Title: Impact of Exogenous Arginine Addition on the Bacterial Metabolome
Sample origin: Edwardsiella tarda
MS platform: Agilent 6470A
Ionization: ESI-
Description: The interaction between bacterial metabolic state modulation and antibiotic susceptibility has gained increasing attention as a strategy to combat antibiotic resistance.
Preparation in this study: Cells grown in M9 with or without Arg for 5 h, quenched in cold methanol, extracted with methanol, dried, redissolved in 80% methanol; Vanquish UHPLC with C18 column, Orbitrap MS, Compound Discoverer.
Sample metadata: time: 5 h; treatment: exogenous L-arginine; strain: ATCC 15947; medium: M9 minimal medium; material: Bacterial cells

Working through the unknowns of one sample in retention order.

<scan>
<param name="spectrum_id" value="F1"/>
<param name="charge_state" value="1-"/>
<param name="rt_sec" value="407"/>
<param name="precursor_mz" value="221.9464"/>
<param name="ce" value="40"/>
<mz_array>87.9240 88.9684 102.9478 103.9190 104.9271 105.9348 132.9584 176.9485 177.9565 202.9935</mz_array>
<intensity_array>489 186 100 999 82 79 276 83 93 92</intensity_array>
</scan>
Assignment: Likely inorganic or metal-containing ion. Estimated probability 0.80.

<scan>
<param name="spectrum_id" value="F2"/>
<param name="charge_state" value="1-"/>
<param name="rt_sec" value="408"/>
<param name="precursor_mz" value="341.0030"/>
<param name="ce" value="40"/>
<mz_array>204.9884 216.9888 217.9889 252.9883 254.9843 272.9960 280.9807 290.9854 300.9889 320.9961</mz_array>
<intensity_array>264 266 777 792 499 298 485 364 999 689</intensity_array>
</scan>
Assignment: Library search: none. No formula scored well. Precursor loses HF to 320.9961, C2H4O2 to 280.9807.

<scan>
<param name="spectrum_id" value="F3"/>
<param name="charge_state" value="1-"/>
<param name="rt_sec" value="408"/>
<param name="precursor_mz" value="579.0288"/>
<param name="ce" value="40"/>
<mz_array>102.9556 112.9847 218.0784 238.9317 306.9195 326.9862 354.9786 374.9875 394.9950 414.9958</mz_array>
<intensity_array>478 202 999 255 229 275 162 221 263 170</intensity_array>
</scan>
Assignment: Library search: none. No formula scored well.

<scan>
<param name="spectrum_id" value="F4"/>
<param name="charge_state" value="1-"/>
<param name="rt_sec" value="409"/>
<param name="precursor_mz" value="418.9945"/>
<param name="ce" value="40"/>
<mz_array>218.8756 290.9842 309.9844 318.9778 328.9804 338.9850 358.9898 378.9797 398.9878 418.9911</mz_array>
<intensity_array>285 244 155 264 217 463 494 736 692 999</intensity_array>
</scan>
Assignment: Likely metal adduct ion. Estimated probability 0.58. The spectrum may be mixed.

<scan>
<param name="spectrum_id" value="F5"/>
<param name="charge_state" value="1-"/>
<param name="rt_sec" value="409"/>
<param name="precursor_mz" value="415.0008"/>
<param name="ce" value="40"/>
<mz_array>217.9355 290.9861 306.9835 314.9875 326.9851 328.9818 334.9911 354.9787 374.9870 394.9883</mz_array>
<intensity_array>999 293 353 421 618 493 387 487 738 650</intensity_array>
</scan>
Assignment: Likely inorganic or metal-containing ion. This scan alone may not settle the call. Estimated probability 0.78. The spectrum may be mixed.

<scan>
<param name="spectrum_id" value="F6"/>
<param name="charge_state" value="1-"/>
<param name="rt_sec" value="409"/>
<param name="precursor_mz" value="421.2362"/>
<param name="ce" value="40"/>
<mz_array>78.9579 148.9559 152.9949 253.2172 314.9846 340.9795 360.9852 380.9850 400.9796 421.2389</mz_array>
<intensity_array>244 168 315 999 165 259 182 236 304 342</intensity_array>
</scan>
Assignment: Probably LPA 17:1, C20H39O7P, as [M-H]-. The spectrum may be mixed.

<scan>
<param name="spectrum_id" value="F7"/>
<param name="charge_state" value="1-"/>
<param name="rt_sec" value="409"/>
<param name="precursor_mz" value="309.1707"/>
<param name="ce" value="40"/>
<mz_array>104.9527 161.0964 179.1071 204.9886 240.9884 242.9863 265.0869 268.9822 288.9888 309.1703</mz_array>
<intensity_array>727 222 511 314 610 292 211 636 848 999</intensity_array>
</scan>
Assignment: Tentative composition C17H25O5-. Much of the strong signal is not assigned to this ion. The spectrum may be mixed.

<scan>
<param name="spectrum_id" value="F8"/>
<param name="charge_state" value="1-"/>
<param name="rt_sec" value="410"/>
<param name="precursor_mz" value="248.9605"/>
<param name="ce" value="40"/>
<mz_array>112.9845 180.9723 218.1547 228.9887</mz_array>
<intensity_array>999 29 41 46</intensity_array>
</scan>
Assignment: Likely salt cluster ion: C4O4F6Na-. Estimated probability 0.97.

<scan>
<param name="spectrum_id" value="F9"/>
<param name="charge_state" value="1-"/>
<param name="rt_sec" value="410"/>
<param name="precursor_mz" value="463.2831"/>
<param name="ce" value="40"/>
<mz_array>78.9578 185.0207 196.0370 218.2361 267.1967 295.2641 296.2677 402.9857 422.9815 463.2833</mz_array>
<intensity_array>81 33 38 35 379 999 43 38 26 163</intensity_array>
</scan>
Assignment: Likely formula C23H45O7P ([M-H]-, ion C23H44O7P-). Likely class: Glycerophospholipids. Estimated probability 0.90.
Peak assignments: 463.2833: C23H44O7P- (precursor); 295.2641: C19H35O2-; 78.9578: O3P-

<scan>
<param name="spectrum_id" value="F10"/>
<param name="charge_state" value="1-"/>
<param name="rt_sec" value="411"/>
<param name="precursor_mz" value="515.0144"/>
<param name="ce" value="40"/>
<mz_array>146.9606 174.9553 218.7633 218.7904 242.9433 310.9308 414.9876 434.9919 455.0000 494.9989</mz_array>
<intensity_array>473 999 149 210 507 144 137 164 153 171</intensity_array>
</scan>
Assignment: Likely inorganic or metal-containing ion. This scan alone may not settle the call. Estimated probability 0.78. The spectrum may be mixed.

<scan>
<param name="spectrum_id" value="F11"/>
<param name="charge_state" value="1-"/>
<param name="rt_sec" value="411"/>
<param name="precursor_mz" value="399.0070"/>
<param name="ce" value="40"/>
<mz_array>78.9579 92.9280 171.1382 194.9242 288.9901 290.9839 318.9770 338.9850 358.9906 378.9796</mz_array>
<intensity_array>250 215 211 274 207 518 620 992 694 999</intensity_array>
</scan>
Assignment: Likely inorganic or metal-containing ion. This scan alone may not settle the call. Estimated probability 0.78. The spectrum may be mixed.

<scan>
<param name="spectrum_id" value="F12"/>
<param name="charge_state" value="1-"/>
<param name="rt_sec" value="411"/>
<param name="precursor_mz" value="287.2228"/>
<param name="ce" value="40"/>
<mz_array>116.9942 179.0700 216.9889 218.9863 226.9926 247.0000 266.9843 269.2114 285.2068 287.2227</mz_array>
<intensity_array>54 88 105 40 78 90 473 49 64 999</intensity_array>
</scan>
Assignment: Tentative composition C16H31O4-. This scan alone may not settle the call. The spectrum may be mixed.

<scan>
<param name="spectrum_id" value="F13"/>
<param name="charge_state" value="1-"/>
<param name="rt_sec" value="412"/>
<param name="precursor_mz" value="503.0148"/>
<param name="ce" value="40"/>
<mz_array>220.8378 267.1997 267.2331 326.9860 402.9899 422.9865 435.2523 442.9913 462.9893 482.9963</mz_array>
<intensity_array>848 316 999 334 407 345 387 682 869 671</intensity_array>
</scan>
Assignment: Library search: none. No formula scored well. Precursor loses C2H4O2 to 442.9913. The spectrum may be mixed.

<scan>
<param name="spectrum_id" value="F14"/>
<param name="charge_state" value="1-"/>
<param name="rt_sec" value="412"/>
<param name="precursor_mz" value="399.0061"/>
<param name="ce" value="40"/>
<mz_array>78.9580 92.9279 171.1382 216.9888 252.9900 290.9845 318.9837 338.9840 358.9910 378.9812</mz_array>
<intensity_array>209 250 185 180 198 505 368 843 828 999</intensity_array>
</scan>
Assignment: Likely inorganic or metal-containing ion. This scan alone may not settle the call. Estimated probability 0.78. The spectrum may be mixed.

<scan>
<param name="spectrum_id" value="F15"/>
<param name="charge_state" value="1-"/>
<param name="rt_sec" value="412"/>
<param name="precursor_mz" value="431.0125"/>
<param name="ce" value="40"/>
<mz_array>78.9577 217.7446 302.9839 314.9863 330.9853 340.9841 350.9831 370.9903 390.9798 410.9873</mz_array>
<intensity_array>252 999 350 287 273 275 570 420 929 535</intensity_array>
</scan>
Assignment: Likely inorganic or metal-containing ion. This scan alone may not settle the call. Estimated probability 0.78. The spectrum may be mixed.
